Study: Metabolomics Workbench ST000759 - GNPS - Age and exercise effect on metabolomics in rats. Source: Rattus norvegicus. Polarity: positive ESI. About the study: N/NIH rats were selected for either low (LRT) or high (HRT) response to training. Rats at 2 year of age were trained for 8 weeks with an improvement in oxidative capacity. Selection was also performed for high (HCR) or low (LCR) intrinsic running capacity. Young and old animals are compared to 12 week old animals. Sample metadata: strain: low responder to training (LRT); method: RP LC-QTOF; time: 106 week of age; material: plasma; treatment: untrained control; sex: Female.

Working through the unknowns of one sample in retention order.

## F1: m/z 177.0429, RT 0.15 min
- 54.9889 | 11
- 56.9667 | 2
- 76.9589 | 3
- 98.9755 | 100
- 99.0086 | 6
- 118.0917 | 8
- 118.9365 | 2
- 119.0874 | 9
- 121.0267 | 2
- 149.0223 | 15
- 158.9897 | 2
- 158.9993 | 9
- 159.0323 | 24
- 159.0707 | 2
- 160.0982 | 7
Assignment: Likely metal adduct ion.

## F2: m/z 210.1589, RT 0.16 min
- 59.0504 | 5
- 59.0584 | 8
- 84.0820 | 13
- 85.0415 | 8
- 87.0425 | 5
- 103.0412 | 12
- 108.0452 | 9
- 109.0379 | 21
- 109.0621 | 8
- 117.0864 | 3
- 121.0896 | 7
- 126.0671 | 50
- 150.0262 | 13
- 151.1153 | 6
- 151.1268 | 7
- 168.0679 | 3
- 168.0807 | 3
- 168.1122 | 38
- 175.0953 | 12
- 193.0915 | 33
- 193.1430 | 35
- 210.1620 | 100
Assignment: Best ion formula, uncertain: C11H20N3O+. The call may need more than this one scan.

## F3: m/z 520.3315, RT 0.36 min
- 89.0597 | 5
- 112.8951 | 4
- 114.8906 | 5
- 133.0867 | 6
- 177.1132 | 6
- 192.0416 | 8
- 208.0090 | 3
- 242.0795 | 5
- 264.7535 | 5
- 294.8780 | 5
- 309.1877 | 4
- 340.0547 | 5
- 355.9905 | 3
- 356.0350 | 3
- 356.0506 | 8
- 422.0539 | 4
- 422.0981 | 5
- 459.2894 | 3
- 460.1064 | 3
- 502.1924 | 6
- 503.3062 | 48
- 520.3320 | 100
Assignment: Losses from the precursor: NH3 to 503.3062. Fragments with one fitting formula: 133.0867 C6H13O3+, 89.0597 C4H9O2+.

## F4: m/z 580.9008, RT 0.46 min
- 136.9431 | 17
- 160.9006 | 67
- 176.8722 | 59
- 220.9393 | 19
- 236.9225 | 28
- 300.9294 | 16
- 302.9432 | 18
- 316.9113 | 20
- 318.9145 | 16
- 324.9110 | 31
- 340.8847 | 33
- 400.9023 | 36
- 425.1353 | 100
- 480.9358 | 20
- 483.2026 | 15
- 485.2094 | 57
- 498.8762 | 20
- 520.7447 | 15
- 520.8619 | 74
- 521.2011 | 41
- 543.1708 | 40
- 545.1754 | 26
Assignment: Likely inorganic or metal-containing ion.

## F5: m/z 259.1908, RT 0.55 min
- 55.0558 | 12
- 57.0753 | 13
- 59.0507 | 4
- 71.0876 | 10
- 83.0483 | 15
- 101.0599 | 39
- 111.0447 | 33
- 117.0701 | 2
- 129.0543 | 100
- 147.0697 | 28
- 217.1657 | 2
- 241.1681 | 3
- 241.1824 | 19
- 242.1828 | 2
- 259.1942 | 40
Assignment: C14H27O4+; most likely C14H26O4 as [M+H]+. No structure assigned. This scan alone may not settle the call.
Possible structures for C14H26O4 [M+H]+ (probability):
Diisobutyl adipate, CC(C)COC(=O)CCCCC(=O)OCC(C)C, p=15%
dibutyladipate, CCCCOC(=O)CCCCC(=O)OCCCC, p=13%
other, p=72%
Assigned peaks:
129.0543 C6H9O3+
111.0447 C6H7O2+
101.0599 C5H9O2+
83.0483 C5H7O+

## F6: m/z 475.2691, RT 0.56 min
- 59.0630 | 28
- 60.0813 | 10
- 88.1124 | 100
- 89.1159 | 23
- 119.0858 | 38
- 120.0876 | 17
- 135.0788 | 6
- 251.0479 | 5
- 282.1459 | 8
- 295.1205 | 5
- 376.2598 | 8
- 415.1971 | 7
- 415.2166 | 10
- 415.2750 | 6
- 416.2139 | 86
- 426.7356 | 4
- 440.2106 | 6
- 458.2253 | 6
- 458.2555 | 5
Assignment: Fragments with one fitting formula: 119.0858 C9H11+, 88.1124 C5H14N+, 60.0813 C3H10N+.

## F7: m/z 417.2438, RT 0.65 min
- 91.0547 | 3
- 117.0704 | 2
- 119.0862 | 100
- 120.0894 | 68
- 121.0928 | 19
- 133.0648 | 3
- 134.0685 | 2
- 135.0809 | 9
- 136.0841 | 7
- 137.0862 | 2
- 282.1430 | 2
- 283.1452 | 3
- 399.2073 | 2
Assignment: Fragments with one fitting formula: 135.0809 C9H11O+, 119.0862 C9H11+.

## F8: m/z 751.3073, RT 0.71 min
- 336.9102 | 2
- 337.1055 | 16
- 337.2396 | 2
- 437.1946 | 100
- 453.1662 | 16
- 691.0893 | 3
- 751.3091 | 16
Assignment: Formula candidates: C39H47N2O13+, score 0.09.

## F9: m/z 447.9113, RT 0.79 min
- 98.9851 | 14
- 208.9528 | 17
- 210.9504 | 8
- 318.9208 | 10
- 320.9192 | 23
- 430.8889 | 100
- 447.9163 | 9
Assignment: Likely inorganic or metal-containing ion.

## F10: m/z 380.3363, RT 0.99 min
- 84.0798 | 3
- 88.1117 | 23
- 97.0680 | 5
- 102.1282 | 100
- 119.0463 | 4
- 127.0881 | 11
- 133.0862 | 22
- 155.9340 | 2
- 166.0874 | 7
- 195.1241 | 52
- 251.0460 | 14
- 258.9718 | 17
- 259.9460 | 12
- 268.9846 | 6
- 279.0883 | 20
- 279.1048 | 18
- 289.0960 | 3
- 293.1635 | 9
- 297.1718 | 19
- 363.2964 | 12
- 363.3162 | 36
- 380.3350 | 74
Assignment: Fragments with one fitting formula: 166.0874 C9H12NO2+, 102.1282 C6H16N+, 88.1117 C5H14N+.

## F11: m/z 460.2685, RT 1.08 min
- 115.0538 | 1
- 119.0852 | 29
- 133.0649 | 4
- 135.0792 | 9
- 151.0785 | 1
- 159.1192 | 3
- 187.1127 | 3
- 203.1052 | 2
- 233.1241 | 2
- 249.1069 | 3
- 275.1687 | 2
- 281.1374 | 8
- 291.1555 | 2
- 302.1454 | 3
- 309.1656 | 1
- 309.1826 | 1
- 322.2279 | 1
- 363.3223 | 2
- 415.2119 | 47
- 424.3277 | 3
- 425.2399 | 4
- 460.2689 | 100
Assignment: Best ion formula, uncertain: C26H38NO6+. This scan alone may not settle the call.
Assigned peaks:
460.2689 C26H38NO6+ (precursor)
415.2119 C24H31O6+ (loss of C2H7N)
187.1127 C13H15O+
133.0649 C9H9O+
119.0852 C9H11+

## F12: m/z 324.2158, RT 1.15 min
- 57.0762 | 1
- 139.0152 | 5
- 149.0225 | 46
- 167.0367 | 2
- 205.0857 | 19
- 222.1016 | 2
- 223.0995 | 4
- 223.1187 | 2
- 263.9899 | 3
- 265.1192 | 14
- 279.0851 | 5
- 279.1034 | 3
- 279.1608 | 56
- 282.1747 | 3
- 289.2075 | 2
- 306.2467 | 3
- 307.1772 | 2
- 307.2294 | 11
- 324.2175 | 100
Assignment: Best ion formula, uncertain: C18H30NO4+. This scan alone may not settle the call.

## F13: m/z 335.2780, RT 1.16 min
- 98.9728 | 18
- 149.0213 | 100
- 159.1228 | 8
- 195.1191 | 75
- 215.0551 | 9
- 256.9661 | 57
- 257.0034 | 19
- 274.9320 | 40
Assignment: Best ion formula, uncertain: C18H39O5+. Another ion of the same compound would help confirm this.

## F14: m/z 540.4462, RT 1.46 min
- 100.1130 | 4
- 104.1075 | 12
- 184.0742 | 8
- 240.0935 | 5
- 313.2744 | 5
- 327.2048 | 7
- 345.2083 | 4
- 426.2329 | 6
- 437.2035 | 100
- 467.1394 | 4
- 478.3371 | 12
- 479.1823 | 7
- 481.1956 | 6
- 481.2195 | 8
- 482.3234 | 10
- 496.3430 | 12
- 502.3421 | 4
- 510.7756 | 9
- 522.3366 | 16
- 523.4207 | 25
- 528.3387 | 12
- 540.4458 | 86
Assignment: Losses from the precursor: NH3 to 523.4207. Fragments with one fitting formula: 104.1075 C5H14NO+.

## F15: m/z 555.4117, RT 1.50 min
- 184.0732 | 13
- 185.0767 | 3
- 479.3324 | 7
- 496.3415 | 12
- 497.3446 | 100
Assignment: Losses from the precursor: C3H9N to 496.3415. Formula candidates: C29H55N4O6+, score 0.10.
